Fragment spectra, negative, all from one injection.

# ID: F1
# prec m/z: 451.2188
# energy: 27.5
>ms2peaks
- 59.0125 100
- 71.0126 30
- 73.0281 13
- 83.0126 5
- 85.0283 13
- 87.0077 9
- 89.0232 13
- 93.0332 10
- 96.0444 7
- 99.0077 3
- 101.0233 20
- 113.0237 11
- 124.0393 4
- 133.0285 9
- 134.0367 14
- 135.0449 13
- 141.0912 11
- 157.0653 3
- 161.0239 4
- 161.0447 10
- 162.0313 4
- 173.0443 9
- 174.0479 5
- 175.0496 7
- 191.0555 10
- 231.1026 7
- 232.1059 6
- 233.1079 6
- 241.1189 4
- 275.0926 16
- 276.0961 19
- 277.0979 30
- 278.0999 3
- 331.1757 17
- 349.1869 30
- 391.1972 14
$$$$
Best ion formula, uncertain: C20H35O11-.

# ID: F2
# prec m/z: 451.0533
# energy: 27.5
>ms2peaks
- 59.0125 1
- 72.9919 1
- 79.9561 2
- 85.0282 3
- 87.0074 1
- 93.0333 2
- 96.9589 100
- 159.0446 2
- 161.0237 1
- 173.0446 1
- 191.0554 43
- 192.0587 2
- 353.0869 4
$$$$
Best ion formula, uncertain: C16H19O13S-.

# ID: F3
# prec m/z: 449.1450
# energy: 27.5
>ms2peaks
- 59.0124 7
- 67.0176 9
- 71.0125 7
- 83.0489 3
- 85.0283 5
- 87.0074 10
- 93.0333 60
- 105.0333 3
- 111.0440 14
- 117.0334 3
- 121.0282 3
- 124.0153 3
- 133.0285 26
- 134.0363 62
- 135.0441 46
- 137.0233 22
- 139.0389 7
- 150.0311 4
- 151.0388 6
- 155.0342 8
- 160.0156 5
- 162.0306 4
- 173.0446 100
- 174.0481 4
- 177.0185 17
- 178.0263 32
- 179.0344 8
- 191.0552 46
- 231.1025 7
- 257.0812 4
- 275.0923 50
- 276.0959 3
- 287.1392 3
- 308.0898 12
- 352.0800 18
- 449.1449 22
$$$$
Best ion formula, uncertain: C22H25O10-. This spectrum alone may not be enough to confirm it.

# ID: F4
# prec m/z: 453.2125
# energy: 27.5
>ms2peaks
- 59.0125 12
- 71.0126 1
- 141.0909 1
- 205.1600 1
- 209.0790 8
- 231.1385 10 "C15H19O2-"
- 233.1543 1
- 249.1492 100 "C15H21O3-"
- 250.1528 8
- 263.1647 4
- 311.1180 1
- 453.2123 4 "C23H33O9- precursor"
$$$$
Ion C23H33O9-, likely [M-H]- of C23H34O9; structure open.

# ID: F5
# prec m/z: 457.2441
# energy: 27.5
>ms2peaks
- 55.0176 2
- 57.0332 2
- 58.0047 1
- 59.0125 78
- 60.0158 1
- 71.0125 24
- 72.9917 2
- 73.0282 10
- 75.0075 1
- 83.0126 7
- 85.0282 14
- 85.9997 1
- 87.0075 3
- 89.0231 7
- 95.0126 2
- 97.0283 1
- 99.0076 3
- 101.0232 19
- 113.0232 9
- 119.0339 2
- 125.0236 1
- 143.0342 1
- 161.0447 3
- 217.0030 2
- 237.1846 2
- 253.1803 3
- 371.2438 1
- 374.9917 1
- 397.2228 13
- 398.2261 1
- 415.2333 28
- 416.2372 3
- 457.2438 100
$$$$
Mass differences fit C2H2O to 415.2333, C2H4O2 to 397.2228.

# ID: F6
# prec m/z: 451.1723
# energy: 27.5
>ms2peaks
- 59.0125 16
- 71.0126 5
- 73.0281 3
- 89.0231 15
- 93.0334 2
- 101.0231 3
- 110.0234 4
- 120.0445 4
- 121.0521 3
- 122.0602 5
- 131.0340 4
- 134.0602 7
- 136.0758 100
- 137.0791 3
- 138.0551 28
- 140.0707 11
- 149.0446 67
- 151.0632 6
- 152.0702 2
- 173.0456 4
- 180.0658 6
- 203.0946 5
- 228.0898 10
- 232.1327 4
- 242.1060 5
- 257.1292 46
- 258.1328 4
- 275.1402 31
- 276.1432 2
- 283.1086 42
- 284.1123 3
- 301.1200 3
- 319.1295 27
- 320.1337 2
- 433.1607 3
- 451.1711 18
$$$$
Mass differences fit C5H8O4 to 319.1295, C6H8O6 to 275.1402.

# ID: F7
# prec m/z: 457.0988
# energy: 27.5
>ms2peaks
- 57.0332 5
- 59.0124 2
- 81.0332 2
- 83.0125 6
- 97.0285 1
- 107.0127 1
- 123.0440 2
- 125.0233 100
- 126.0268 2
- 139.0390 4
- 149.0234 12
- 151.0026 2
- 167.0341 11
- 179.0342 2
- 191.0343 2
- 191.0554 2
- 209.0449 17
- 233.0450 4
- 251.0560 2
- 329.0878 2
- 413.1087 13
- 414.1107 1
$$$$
Mass differences fit CO2 to 413.1087.

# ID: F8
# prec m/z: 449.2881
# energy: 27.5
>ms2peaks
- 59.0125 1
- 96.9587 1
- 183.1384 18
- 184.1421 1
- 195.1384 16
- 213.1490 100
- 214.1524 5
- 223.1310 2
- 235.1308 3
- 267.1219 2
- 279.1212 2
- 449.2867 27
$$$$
No annotation.

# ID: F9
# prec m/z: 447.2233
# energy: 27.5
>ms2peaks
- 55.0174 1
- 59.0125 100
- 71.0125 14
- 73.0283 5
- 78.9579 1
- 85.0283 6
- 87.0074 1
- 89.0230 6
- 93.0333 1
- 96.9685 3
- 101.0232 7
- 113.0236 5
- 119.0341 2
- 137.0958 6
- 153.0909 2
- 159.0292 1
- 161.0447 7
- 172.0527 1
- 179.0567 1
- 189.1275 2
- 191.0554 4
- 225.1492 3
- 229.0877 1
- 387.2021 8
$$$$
Best ion formula, uncertain: C21H35O10-. This spectrum alone may not be enough to confirm it.

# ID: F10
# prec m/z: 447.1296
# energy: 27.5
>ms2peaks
- 59.0125 8
- 71.0124 2
- 85.0281 2
- 89.0228 1
- 93.0335 1
- 111.0438 1
- 113.0230 1
- 173.0447 2
- 186.0677 1
- 191.0555 11 "C7H11O6-"
- 201.0915 2
- 211.1332 2
- 214.0629 15 "C13H10O3-•"
- 215.0668 1
- 227.0705 2
- 229.0865 100 "C14H13O3-"
- 230.0899 7
- 240.0420 1
- 246.0530 9
- 255.0658 16 "C15H11O4-"
- 256.0697 1
- 267.1230 3
- 273.0767 17 "C15H13O5-"
- 274.0810 2
- 285.0408 3
- 447.1304 20 "C22H23O10- precursor"
$$$$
Ion C22H23O10-, likely [M-H]- of C22H24O10; structure open.
Ranked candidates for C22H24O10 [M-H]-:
- 32% O=C(OC1CC(O)(C(=O)O)CC(O)C1O)c1c(O)cc(O)cc1CCc1ccc(O)cc1
- 68% not listed

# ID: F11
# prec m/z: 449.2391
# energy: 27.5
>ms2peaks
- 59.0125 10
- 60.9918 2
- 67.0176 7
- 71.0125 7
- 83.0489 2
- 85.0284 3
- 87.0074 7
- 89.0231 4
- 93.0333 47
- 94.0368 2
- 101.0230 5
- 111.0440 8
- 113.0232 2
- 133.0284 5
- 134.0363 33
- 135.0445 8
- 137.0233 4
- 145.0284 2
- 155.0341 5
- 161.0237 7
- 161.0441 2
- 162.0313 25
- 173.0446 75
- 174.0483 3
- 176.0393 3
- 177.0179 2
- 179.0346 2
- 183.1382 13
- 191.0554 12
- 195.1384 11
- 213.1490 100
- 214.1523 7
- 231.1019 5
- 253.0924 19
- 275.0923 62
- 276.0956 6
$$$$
Best ion formula, uncertain: C21H37O10-.

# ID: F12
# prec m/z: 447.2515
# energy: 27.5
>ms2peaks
- 59.0125 1
- 78.9578 5
- 110.9841 5
- 167.0107 3
- 185.0213 4
- 279.2327 100 "C18H31O2-"
- 280.2362 11
- 447.2513 4 "C22H40O7P- precursor"
$$$$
Tentatively CCCCCC=CCC=CCCCCCCCC(=O)OCC(O)COP(=O)(O)OC or a related isomer (C22H41O7P, [M-H]-). Likely class: Glycerophospholipids.
Ranked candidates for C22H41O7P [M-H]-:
- 56% CCCCCC=CCC=CCCCCCCCC(=O)OCC(O)COP(=O)(O)OC
- 6% CCCCCC=CCC=CCCCCCCCC(=O)OC(CO)COP(=O)(O)OC (in silico)
- 38% not listed

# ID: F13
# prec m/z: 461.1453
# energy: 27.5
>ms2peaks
- 59.0125 60
- 71.0126 14
- 85.0281 5
- 89.0229 7
- 101.0233 7
- 121.0286 5 "C7H5O2-"
- 137.0230 6
- 151.0031 5
- 151.0388 5
- 163.0395 8 "C9H7O3-"
- 175.0393 14 "C10H7O3-"
- 178.0255 5
- 180.0418 8
- 189.0555 9 "C11H9O3-"
- 190.0625 17
- 191.0708 8 "C11H11O3-"
- 193.0503 22 "C10H9O4-"
- 194.0577 8
- 205.0863 11 "C12H13O3-"
- 207.0658 8 "C11H11O4-"
- 208.0734 11 "C11H12O4-•"
- 241.0109 5
- 242.0212 6
- 257.0067 5
- 271.0247 8
- 281.1765 8
- 286.0107 6
- 287.0188 14
- 297.0025 5
- 299.0205 6
- 299.0567 6 "C16H11O6-"
- 299.0920 7 "C17H15O5-"
- 315.0139 24
- 359.1501 100 "C20H23O6-"
- 360.1540 13
- 433.0770 8
$$$$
Best ion formula, uncertain: C23H25O10-.

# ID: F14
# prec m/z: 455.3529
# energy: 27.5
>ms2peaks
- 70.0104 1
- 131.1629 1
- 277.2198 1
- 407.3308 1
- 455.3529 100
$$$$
Ion formula C30H47O3-; adduct and structure open.

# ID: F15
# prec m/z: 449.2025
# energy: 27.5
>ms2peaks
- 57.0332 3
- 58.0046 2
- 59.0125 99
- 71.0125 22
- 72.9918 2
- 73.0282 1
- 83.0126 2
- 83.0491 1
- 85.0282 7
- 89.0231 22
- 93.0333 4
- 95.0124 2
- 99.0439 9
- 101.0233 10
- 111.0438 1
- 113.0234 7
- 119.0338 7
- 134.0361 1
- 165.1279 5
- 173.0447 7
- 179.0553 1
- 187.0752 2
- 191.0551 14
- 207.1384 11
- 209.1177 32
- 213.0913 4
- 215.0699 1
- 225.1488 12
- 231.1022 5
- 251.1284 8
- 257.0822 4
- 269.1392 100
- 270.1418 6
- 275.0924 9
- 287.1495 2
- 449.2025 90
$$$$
Best ion formula, uncertain: C20H33O11-. This spectrum alone may not be enough to confirm it.

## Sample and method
Organism listed for the study: Hemerocallis fulva
Acquired on: Q Exactive
Title: Reference metabolome of Hemerocallis fulva, several tissues, redundant spectra removed
